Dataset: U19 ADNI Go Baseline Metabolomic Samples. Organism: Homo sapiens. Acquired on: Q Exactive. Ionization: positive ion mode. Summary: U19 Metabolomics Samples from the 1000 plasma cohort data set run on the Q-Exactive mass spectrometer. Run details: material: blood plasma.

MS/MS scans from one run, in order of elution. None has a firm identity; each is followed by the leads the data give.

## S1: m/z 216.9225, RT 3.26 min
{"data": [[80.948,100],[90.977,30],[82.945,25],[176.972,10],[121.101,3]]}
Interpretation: Likely salt cluster ion: C2O2ClF3Na3+.

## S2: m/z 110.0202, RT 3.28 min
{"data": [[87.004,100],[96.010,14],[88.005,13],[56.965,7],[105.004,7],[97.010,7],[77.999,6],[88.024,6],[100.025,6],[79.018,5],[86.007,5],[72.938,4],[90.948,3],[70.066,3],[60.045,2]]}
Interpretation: Likely magnesium adduct ion: MgC2H4N3O+. This scan alone may not settle the call.

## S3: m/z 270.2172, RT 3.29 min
{"data": [[210.185,100,"C13H24NO+ loss of CH4N2O"],[211.188,20],[227.211,18,"C13H27N2O+ loss of HNCO"],[135.003,6],[228.215,4],[80.948,4],[82.945,4],[95.086,4],[109.101,3]]}
Interpretation: Likely formula C14H27N3O2 ([M+H]+, ion C14H28N3O2+).

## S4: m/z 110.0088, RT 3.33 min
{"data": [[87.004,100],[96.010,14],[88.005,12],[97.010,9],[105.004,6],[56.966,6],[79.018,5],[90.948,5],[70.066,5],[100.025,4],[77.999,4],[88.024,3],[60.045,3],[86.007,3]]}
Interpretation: Likely magnesium adduct ion: MgC3H4NO2+.

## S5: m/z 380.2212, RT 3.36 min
{"data": [[380.221,100,"C24H30NO3+ (precursor)"],[91.055,63,"C7H7+"],[69.034,24,"C4H5O+"],[243.138,16,"C16H19O2+ loss of C8H11NO"],[92.058,8],[80.948,7],[215.128,6],[158.072,6],[231.802,6],[188.153,6],[141.063,5],[131.012,5]]}
Interpretation: Ion formula C24H30NO3+; adduct and structure open. This scan alone may not settle the call.

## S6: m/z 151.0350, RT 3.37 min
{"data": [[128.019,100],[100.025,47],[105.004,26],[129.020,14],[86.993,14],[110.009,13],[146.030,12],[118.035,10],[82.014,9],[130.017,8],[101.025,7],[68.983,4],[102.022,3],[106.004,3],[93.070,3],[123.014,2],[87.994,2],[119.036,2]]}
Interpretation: Likely magnesium adduct ion: MgC5H7N2O2+.

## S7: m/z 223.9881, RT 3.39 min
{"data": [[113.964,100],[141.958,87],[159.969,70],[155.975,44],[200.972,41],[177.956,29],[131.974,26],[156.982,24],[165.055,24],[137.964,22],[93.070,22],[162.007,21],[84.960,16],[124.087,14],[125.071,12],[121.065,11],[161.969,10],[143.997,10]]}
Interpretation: Reads as inorganic or metal-containing ion.

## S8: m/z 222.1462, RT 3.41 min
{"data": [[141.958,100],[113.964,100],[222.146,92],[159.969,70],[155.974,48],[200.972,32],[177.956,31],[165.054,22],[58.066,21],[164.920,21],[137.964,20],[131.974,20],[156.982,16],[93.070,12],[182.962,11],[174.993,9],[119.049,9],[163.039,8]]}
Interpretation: Ion formula C11H21NNaO2+; adduct and structure open. This ion alone may not settle the call. Much of the strong signal is not assigned to this ion.
